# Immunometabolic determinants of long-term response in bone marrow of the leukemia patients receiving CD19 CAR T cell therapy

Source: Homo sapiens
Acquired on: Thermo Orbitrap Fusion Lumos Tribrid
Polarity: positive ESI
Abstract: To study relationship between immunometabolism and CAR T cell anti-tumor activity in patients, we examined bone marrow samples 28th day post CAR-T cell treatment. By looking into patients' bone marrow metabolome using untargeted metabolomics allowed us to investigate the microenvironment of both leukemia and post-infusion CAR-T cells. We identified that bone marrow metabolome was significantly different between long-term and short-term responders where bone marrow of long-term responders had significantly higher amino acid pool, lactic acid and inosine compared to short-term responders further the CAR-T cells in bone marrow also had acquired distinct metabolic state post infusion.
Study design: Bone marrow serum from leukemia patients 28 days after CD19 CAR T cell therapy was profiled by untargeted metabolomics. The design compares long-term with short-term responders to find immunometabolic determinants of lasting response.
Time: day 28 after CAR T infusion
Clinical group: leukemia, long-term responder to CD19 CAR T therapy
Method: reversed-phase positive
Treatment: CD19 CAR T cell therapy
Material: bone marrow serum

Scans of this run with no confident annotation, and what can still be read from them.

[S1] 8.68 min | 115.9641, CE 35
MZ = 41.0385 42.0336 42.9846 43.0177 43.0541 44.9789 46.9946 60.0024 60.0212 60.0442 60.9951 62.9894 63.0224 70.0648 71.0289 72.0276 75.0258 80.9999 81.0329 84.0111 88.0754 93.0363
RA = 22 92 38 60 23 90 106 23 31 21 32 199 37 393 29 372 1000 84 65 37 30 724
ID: No formula scored well. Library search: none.

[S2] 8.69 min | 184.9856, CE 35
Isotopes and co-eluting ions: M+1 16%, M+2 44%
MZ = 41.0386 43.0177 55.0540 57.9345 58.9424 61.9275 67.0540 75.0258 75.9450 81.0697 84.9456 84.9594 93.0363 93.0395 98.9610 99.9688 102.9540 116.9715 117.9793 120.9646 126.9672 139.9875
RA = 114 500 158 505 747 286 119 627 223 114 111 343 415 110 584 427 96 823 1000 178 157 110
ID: Reads as inorganic or metal-containing ion.

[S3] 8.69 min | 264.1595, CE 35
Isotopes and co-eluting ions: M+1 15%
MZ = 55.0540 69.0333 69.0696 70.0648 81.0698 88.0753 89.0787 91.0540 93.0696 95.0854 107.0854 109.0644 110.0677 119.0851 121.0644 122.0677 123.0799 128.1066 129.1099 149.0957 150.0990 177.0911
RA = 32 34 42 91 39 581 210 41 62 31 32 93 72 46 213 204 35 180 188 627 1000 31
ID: C15H22NO3+; most likely C15H21NO3 as [M+H]+. No structure assigned. Some main peaks are unassigned, so the spectrum may be mixed.

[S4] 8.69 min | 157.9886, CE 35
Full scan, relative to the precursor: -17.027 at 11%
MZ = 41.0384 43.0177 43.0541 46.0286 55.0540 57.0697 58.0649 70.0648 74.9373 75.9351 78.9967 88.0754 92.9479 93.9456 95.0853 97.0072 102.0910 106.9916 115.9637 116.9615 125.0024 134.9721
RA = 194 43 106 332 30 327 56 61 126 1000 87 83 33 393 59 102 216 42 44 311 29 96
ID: Reads as inorganic or metal-containing ion. This scan alone may not settle the call.

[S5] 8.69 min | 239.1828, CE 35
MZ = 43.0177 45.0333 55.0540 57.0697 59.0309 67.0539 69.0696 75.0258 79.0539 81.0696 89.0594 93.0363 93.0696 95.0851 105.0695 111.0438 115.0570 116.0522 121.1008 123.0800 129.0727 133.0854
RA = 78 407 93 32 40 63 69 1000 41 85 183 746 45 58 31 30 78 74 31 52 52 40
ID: Small ions: 95.0851 C7H11+, 81.0696 C6H9+, 69.0696 C5H9+, 67.0539 C5H7+, 55.0540 C4H7+. No formula scored well. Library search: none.

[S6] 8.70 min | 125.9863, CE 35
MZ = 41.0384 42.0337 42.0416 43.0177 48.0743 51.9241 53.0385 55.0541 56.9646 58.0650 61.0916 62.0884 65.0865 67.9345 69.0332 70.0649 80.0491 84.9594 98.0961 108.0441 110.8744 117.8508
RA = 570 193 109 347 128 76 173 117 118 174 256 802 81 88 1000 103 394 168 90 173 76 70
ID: No formula scored well. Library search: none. The spectrum may be mixed.

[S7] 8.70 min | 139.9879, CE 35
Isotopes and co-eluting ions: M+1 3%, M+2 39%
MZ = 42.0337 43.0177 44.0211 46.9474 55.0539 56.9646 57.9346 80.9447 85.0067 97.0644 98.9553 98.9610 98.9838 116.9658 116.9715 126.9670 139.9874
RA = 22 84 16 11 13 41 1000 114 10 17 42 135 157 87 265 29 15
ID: Reads as inorganic or metal-containing ion.

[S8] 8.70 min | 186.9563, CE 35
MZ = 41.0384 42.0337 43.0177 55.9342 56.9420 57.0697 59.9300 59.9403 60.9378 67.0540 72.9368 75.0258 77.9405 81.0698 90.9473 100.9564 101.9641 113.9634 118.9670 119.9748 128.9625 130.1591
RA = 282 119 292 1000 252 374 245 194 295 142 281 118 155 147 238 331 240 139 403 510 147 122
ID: Reads as inorganic or metal-containing ion.

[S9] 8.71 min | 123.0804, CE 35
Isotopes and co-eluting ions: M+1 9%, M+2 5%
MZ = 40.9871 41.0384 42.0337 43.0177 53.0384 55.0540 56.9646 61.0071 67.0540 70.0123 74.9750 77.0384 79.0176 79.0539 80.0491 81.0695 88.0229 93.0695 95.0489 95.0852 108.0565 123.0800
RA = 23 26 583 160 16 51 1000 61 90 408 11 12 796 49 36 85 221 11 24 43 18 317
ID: C8H11O+; most likely C8H10O as [M+H]+. No structure assigned. Some main peaks are unassigned, so the spectrum may be mixed.

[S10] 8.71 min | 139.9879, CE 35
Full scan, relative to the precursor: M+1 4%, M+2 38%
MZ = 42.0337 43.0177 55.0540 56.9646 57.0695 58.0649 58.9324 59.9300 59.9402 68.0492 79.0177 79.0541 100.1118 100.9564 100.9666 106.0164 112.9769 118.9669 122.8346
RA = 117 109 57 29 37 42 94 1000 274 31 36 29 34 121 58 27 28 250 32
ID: Reads as inorganic or metal-containing ion.

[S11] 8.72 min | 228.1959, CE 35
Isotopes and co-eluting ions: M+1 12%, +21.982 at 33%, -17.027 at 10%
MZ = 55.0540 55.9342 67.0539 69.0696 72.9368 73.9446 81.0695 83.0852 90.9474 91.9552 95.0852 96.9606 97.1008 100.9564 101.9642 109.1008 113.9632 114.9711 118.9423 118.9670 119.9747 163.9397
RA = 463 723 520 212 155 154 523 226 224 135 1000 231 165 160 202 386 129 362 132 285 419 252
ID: Best ion formula, uncertain: C13H26NO2+.
Peak formulas, by exact mass: 109.1008 C8H13+; 97.1008 C7H13+; 95.0852 C7H11+; 83.0852 C6H11+; 81.0695 C6H9+; 69.0696 C5H9+; 67.0539 C5H7+; 55.0540 C4H7+

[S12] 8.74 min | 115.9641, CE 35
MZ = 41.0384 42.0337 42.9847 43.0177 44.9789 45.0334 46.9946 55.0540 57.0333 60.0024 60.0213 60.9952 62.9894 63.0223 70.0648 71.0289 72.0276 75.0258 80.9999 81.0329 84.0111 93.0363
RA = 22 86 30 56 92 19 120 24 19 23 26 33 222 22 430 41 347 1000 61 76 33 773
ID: No formula scored well. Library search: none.

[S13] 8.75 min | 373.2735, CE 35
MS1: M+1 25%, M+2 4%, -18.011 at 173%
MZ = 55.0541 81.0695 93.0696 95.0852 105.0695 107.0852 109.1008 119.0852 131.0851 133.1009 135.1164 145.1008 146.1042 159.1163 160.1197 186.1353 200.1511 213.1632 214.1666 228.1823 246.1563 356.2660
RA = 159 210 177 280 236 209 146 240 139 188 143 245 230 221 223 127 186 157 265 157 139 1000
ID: Best ion formula, uncertain: C24H37O3+. May be an in-source fragment.
Peak formulas, by exact mass: 213.1632 C16H21+; 159.1163 C12H15+; 145.1008 C11H13+; 135.1164 C10H15+; 133.1009 C10H13+; 131.0851 C10H11+; 119.0852 C9H11+; 109.1008 C8H13+; 107.0852 C8H11+; 105.0695 C8H9+; 95.0852 C7H11+; 93.0696 C7H9+; 81.0695 C6H9+; 55.0541 C4H7+

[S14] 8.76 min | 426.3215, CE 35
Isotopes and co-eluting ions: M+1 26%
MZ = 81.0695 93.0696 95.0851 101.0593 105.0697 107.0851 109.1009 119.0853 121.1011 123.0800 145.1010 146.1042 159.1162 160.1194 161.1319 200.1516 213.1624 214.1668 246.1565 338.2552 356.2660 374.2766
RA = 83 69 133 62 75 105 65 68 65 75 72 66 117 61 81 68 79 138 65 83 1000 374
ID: Ion formula C24H44NO5+; adduct and structure open. This scan alone may not settle the call. Some main peaks are unassigned, so the spectrum may be mixed.

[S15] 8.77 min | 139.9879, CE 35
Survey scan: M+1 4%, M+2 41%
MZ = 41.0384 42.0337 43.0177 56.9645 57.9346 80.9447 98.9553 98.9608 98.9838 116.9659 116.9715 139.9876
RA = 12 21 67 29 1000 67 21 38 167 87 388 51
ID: Reads as inorganic or metal-containing ion.

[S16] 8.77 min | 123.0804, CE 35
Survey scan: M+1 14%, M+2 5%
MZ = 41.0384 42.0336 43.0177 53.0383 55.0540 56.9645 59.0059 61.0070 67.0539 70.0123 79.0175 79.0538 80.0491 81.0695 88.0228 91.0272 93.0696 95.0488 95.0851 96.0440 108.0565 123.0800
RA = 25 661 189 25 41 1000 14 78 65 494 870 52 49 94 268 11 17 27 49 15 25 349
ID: C8H11O+; most likely C8H10O as [M+H]+. No structure assigned. Some main peaks are unassigned, so the spectrum may be mixed.

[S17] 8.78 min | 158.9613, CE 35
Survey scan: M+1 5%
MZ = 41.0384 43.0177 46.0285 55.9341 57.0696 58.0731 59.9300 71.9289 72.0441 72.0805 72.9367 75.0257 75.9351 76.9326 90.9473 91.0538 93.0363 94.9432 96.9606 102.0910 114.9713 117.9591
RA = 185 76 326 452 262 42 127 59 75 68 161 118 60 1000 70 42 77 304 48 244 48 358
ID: No formula scored well. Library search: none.

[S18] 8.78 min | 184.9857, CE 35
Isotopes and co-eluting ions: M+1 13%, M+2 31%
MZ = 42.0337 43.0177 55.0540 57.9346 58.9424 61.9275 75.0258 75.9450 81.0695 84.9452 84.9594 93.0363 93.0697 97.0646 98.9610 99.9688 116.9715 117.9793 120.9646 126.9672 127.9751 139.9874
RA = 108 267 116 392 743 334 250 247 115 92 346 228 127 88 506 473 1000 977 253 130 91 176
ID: Reads as inorganic or metal-containing ion.

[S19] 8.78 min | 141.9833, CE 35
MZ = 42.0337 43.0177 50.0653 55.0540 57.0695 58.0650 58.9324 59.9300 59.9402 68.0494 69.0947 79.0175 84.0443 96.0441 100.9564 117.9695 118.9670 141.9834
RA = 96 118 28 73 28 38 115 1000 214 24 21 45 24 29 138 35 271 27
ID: Reads as inorganic or metal-containing ion.

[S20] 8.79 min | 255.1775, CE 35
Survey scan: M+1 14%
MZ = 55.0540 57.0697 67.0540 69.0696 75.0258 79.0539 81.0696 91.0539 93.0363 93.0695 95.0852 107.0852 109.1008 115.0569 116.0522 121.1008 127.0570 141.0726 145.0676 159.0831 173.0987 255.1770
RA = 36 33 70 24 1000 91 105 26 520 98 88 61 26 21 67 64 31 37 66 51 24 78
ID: Ranked ion formulas (unconfirmed): C15H27OS+ (96% of fragment height). Under C15H27OS+: fragments: 159.0831 C8H15OS+, 145.0676 C7H13OS+, 121.1008 C9H13+, 107.0852 C8H11+, 95.0852 C7H11+, 93.0695 C7H9+, 93.0363 C3H9OS+, 81.0696 C6H9+, 79.0539 C6H7+, 75.0258 C3H7S+, 67.0540 C5H7+. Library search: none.

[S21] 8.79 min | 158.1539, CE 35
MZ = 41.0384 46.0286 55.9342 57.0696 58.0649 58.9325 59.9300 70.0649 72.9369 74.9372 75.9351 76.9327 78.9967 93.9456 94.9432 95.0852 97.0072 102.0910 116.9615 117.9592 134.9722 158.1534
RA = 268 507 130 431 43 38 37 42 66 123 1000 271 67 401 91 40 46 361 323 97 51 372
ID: Best ion formula, uncertain: C9H20NO+. Some main peaks are unassigned, so the spectrum may be mixed. The spectrum may be mixed.

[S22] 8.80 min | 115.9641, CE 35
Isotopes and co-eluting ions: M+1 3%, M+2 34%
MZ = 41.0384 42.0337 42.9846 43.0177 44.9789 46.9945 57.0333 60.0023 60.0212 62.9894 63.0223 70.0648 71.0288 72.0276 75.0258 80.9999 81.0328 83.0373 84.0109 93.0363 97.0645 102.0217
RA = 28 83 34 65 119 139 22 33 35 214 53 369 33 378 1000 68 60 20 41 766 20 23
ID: No formula scored well. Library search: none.
